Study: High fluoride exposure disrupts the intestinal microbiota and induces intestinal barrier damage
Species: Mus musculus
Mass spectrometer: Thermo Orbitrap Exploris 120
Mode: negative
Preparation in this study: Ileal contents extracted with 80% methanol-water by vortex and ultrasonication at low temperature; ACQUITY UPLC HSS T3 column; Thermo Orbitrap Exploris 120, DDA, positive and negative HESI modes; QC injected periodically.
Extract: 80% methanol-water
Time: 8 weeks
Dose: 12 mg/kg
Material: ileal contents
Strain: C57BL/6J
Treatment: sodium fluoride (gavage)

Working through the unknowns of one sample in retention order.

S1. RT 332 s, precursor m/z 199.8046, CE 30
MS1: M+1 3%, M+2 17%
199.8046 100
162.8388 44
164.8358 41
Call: Reads as inorganic or metal-containing ion. A better scan would help confirm this.

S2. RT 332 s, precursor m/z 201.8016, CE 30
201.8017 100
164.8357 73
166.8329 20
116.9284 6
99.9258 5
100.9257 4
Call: Reads as inorganic or metal-containing ion.

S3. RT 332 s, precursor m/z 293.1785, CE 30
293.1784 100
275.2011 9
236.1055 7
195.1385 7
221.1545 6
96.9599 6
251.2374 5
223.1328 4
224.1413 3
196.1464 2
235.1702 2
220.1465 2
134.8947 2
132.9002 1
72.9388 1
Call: Ion formula C14H29O4S-; adduct and structure open. A better scan would help confirm this. The spectrum may be mixed.

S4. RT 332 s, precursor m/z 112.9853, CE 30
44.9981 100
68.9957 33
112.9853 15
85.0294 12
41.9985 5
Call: Losses from the precursor: CO2 to 68.9957. Ion formula C2F3O2-; adduct and structure open. Much of the strong signal is not assigned to this ion.

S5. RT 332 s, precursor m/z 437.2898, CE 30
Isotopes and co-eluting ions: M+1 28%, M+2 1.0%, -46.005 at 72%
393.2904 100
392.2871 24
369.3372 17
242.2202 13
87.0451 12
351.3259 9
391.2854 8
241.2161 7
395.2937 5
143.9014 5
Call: Ion formula C25H41O6-; adduct and structure open. A better scan would help confirm this. Much of the strong signal is not assigned to this ion.

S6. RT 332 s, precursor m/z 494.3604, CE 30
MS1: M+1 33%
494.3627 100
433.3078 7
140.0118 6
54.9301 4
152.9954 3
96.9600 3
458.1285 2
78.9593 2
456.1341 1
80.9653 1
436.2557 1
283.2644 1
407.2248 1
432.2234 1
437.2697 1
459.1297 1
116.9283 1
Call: Probably LPE O-20:0, C25H54NO6P, as [M-H]-.

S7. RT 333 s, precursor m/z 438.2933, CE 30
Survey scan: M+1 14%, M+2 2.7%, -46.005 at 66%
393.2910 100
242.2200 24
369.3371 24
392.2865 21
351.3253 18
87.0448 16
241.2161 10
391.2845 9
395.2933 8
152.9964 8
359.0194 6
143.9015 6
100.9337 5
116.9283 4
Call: Ion formula C25H41O6-; adduct and structure open. The selected precursor is its M+1 isotope peak.

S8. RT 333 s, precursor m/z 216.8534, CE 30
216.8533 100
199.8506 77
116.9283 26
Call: Reads as inorganic or metal-containing ion.
